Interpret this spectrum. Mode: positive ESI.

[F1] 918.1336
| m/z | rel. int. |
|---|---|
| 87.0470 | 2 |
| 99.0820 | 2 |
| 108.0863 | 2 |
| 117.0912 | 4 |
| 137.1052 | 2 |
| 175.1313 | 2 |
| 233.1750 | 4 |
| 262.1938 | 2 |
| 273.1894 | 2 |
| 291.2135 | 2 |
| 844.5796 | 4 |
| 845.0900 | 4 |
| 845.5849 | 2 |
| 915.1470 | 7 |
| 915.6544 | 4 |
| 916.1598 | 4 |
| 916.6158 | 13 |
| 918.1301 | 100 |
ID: Low-mass fragments fit 117.0912 C6H13O2+. Formula: undetermined. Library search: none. It comes off at 8.6 min.
